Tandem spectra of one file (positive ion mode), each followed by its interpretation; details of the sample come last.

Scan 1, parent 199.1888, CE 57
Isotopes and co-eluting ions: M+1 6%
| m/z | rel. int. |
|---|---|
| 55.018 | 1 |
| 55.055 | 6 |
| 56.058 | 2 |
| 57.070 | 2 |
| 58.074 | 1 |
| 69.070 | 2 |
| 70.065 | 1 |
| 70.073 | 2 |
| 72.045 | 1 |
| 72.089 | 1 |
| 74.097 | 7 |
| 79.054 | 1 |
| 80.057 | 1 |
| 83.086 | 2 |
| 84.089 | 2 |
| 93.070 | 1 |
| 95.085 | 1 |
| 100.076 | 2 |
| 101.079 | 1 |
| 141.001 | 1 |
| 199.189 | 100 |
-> Likely Azacyclotridecan-2-one, O=C1CCCCCCCCCCCN1 (C12H23NO, [M+H]+). What was isolated is the M+1 isotope of that ion. It comes off at 7.9 min.

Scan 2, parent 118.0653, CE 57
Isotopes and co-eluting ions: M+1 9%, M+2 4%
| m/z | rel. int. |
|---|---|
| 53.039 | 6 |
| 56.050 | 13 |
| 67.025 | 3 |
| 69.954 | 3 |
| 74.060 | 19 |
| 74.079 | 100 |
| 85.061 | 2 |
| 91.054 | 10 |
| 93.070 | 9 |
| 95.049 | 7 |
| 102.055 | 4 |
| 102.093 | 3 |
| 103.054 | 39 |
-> The ion is C8H8N+. This scan alone may not settle the call. It comes off at 8.0 min.

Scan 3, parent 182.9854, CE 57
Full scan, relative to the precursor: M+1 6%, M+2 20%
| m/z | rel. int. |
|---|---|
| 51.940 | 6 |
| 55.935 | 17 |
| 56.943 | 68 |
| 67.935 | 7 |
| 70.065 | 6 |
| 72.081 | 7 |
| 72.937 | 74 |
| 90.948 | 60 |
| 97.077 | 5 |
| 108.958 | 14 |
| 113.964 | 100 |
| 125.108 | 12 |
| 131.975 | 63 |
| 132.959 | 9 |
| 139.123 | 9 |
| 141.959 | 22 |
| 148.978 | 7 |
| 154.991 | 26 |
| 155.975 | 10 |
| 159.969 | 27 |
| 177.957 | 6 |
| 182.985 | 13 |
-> Reads as inorganic or metal-containing ion. It comes off at 8.0 min.

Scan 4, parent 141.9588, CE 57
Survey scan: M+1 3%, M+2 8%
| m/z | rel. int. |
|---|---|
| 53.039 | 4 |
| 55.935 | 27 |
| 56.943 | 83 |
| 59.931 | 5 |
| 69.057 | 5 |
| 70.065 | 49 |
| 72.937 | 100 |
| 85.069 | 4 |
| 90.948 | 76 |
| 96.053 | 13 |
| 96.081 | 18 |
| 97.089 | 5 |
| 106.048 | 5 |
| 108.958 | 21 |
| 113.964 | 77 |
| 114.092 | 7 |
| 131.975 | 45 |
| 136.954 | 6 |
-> Reads as inorganic or metal-containing ion. It comes off at 8.0 min.

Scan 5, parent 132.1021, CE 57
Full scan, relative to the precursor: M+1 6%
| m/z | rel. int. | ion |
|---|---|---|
| 69.070 | 4 | C5H9+ |
| 72.081 | 2 |  |
| 86.097 | 100 | C5H12N+ |
| 132.103 | 3 | C6H14NO2+ precursor |
-> [M+H]+ of C6H13NO2; a weak lead is Leucine, CC(C)CC(N)C(=O)O or something close to it. Likely class: Carboxylic acids and derivatives. It comes off at 7.9 min.
Ranked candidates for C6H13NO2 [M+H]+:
  Leucine, CC(C)CC(N)C(=O)O: 55%
  Isoleucine, CCC(C)C(N)C(=O)O: 9%
  not listed: 36%

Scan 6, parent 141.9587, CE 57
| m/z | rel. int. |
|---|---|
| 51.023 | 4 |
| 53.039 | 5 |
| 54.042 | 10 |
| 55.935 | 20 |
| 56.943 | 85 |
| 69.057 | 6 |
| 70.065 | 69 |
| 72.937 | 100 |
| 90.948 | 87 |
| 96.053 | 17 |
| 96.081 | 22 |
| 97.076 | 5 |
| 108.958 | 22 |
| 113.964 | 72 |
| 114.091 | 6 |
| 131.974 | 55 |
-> Reads as inorganic or metal-containing ion. It comes off at 7.9 min.

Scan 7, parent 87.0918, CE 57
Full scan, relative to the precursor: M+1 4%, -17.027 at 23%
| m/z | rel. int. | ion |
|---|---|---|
| 59.061 | 3 | C2H7N2+ |
| 70.065 | 42 | C4H8N+ |
| 77.987 | 1 |  |
| 87.092 | 100 | C4H11N2+ precursor |
-> Ion C4H11N2+, likely [M+H]+ of C4H10N2; structure open. It comes off at 7.9 min.
Ranked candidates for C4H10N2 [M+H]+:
  Piperazine, C1CNCCN1: 18%
  pyrrolidin-3-amine, NC1CCNC1: 12%
  butanimidamide, CCCC(=N)N: 4%
  not listed: 66%

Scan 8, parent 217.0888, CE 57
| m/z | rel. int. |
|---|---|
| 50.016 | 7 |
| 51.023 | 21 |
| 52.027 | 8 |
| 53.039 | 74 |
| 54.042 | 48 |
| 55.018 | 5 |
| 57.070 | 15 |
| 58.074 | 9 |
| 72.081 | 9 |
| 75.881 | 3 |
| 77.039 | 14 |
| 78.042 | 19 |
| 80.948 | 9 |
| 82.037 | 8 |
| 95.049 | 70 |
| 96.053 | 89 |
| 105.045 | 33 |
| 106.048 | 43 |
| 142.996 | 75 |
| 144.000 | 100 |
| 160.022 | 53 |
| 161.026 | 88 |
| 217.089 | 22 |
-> Likely magnesium adduct ion: MgC4H16N3O4Na+. It comes off at 7.9 min.

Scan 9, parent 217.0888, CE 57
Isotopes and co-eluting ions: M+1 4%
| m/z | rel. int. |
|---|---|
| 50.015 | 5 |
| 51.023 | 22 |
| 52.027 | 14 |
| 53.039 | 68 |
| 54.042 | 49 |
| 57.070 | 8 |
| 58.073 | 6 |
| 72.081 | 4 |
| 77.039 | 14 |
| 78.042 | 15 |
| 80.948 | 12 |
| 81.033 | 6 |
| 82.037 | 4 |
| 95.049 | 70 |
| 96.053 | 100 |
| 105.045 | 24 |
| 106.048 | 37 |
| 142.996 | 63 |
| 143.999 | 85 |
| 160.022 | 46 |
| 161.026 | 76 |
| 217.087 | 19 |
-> Likely magnesium adduct ion: MgC4H16N3O4Na+. It comes off at 7.9 min.

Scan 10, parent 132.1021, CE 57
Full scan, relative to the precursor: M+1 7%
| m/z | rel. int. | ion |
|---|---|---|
| 69.070 | 6 | C5H9+ |
| 72.081 | 2 |  |
| 86.097 | 100 | C5H12N+ |
| 90.903 | 3 |  |
-> [M+H]+ of C6H13NO2; a weak lead is Leucine, CC(C)CC(N)C(=O)O or something close to it. It comes off at 7.9 min.
Ranked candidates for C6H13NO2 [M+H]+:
  Leucine, CC(C)CC(N)C(=O)O: 55%
  Isoleucine, CCC(C)C(N)C(=O)O: 9%
  not listed: 36%

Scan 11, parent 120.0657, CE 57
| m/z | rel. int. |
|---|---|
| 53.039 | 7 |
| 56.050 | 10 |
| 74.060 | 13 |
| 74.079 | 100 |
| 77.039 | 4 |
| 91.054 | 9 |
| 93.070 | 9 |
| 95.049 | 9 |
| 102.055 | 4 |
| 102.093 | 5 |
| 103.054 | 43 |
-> The ion is C4H10NO3+. Some main peaks are unassigned, so the spectrum may be mixed. The spectrum may be mixed. It comes off at 7.9 min.

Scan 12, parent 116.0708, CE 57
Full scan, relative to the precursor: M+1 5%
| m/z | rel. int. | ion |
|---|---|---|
| 70.065 | 100 | C4H8N+ |
| 71.069 | 2 |  |
| 72.081 | 1 |  |
| 116.071 | 10 | C5H10NO2+ precursor |
-> Ion C5H10NO2+, likely [M+H]+ of C5H9NO2; structure open. It comes off at 8.0 min.
Ranked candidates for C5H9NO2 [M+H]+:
  Proline, O=C(O)C1CCCN1: 34%
  not listed: 66%

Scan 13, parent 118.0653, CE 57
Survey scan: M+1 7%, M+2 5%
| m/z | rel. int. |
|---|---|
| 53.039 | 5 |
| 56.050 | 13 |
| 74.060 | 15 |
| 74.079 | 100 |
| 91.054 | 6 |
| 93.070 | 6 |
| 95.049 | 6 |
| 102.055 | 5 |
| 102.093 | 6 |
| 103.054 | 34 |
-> The ion is C8H8N+. This scan alone may not settle the call. It comes off at 8.0 min.

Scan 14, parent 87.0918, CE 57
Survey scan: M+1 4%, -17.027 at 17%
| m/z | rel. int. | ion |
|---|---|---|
| 50.962 | 1 |  |
| 59.061 | 3 | C2H7N2+ |
| 70.065 | 42 | C4H8N+ |
| 87.092 | 100 | C4H11N2+ precursor |
-> Ion C4H11N2+, likely [M+H]+ of C4H10N2; structure open. It comes off at 7.9 min.

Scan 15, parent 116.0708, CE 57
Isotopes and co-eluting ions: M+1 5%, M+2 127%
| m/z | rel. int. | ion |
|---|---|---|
| 70.065 | 100 | C4H8N+ |
| 71.069 | 1 |  |
| 72.081 | 1 |  |
| 116.071 | 14 | C5H10NO2+ precursor |
-> Ion C5H10NO2+, likely [M+H]+ of C5H9NO2; structure open. It comes off at 7.9 min.
Ranked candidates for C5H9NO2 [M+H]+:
  Proline, O=C(O)C1CCCN1: 34%
  not listed: 66%

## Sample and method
Study organism: Eggerthella lenta
MS platform: Thermo Q Exactive HF hybrid Orbitrap
Sample metadata: sample: R_c_TP4i_3; strain: c; chromatography: HILIC; ACQUITY UPLC BEH Amide (150 x 2.1mm,1.7um); time: 56; material: Bacterial culture supernatant
Data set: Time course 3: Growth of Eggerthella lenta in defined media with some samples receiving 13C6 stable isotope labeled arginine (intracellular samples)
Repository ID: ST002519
